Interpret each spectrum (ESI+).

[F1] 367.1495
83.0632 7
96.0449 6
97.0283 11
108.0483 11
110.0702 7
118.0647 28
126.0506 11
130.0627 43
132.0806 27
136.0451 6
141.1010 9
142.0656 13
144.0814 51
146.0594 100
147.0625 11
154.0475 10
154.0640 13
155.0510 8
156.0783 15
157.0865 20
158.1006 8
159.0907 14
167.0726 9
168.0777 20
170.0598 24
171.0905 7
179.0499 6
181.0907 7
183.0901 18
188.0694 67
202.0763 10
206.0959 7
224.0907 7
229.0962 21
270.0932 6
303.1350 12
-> Likely 1-beta-D-Glucopyranosyl-L-tryptophan, NC(Cc1cn(C2OC(CO)C(O)C(O)C2O)c2ccccc12)C(=O)O or a close isomer (C17H22N2O7, [M+H]+). Likely class: Nucleoside and nucleotide analogues. (p = 0.81). Retention time: 2.3 min.
Possible structures for C17H22N2O7 [M+H]+ (probability): 1-beta-D-Glucopyranosyl-L-tryptophan, NC(Cc1cn(C2OC(CO)C(O)C(O)C2O)c2ccccc12)C(=O)O (33%); Tryptophan 2-C-mannoside, NC(Cc1c(C2OC(CO)C(O)C(O)C2O)[nH]c2ccccc12)C(=O)O (25%); NC(Cc1c[nH]c2ccccc12)C(=O)OC1C(O)OC(CO)C(O)C1O (5%); O=C(O)C(Cc1c[nH]c2ccccc12)NC1OC(CO)C(O)C(O)C1O (3%); none of these (34%)
Peak formulas, by exact mass: 96.0449 = C5H6NO+; 97.0283 = C5H5O2+; 118.0647 = C8H8N+; 132.0806 = C9H10N+; 141.1010 = C7H13N2O+; 142.0656 = C10H8N+; 146.0594 = C9H8NO+; 154.0640 = C11H8N+; 159.0907 = C10H11N2+; 168.0777 = C9H12O3+•; 170.0598 = C11H8NO+; 171.0905 = C11H11N2+; 183.0901 = C12H11N2+; 188.0694 = C11H10NO2+; 202.0763 = C16H10+•; 206.0959 = C15H12N+; 224.0907 = C11H14NO4+; 229.0962 = C13H13N2O2+

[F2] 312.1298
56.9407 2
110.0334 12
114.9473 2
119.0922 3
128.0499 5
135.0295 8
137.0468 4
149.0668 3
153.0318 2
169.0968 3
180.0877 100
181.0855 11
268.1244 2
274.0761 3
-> Likely N2,N2-Dimethylguanosine, CN(C)c1nc2c(ncn2C2OC(CO)C(O)C2O)c(=O)[nH]1 (C12H17N5O5, [M+H]+). Likely class: Purine nucleosides. (p = 0.86). Retention time: 2.3 min.
Possible structures for C12H17N5O5 [M+H]+ (probability): N2,N2-Dimethylguanosine, CN(C)c1nc2c(ncn2C2OC(CO)C(O)C2O)c(=O)[nH]1 (86%); none of these (14%)
Peak formulas, by exact mass: 110.0334 = C4H4N3O+; 128.0499 = C9H6N+; 135.0295 = C5H3N4O+; 180.0877 = C7H10N5O+

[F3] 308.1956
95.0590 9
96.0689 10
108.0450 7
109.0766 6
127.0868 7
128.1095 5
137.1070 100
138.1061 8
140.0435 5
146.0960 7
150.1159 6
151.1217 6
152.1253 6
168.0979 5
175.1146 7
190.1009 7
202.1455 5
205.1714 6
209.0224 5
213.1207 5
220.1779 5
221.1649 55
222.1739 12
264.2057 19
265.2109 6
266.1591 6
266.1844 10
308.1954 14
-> Likely formula C16H25N3O3 ([M+H]+, ion C16H26N3O3+). This scan alone may not settle the call. (p = 0.84). Retention time: 2.5 min.
Peak formulas, by exact mass: 95.0590 = C5H7N2+; 108.0450 = C6H6NO+; 109.0766 = C6H9N2+; 127.0868 = C6H11N2O+; 137.1070 = C8H13N2+; 146.0960 = C10H12N+; 151.1217 = C9H15N2+; 221.1649 = C13H21N2O+; 264.2057 = C15H26N3O+; 266.1844 = C14H24N3O2+; 308.1954 = C16H26N3O3+ (precursor)

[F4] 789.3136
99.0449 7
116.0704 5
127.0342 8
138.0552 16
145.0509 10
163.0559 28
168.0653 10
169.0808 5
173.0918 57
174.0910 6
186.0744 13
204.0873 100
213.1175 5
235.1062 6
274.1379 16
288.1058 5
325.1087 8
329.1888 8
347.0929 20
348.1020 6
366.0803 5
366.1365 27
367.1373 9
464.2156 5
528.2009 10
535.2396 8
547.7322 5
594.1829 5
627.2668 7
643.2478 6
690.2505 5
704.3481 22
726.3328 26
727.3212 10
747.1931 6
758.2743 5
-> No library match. Formula: undetermined. Small ions: 168.0653 C8H10NO3+, 138.0552 C7H8NO2+, 116.0704 C5H10NO2+. Retention time: 2.5 min.

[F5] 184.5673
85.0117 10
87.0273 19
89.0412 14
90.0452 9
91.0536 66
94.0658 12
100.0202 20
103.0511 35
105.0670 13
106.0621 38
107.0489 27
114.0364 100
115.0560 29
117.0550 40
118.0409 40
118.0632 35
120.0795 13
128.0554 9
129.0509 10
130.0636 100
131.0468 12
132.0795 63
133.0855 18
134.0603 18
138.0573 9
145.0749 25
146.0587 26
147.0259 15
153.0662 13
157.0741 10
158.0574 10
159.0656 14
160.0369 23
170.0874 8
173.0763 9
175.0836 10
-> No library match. Formula: undetermined. Retention time: 2.6 min.

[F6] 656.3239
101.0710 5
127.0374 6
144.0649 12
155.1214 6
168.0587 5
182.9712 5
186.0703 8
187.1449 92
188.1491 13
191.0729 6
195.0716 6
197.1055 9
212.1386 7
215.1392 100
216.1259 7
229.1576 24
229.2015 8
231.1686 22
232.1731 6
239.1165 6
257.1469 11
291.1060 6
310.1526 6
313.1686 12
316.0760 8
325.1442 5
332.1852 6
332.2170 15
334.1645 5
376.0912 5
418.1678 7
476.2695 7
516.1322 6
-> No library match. Formula: undetermined. Mass differences fit C12H20O10 to 332.2170. Small ions: 144.0649 C6H10NO3+, 101.0710 C4H9N2O+. Retention time: 2.6 min.

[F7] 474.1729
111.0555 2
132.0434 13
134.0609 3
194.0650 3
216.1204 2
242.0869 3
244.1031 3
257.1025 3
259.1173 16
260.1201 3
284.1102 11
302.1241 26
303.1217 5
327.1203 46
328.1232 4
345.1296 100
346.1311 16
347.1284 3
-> Likely Folinic acid, Nc1nc(=O)c2c([nH]1)NCC(CNc1ccc(C(=O)NC(CCC(=O)O)C(=O)O)cc1)N2C=O (C20H23N7O7, [M+H]+). (p = 0.75). Retention time: 2.6 min.
Possible structures for C20H23N7O7 [M+H]+ (probability): Folinic acid, Nc1nc(=O)c2c([nH]1)NCC(CNc1ccc(C(=O)NC(CCC(=O)O)C(=O)O)cc1)N2C=O (75%); CN1C(=O)c2nc(N)nc(=O)n2CC1CNc1ccc(C(=O)NC(CCC(=O)O)C(=O)O)cc1 (5%); 10-Formyltetrahydrofolate, Nc1nc2c(c(=O)[nH]1)NC(CN(C=O)c1ccc(C(=O)NC(CCC(=O)O)C(=O)O)cc1)CN2 (3%); none of these (17%)
Peak formulas, by exact mass: 132.0434 = C8H6NO+; 345.1296 = C15H17N6O4+

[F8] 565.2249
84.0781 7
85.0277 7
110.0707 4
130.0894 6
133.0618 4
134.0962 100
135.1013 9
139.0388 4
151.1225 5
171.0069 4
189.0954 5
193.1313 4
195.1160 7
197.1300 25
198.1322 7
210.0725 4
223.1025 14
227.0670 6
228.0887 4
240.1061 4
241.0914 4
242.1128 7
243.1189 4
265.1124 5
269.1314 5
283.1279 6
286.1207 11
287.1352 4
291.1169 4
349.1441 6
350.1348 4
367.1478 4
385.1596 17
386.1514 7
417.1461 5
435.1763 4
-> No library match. Formula: undetermined. Mass differences fit C6H12O6 to 385.1596. Small ions: 134.0962 C9H12N+, 85.0277 C4H5O2+. Retention time: 2.7 min.

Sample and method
Source: Mus musculus
Acquired on: maXis
Preparation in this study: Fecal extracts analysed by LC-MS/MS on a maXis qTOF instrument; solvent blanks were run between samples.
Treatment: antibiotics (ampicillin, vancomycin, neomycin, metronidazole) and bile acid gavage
Material: feces
Time: 24 hours
Method: maXis qTOF, LC-MS/MS
Dataset: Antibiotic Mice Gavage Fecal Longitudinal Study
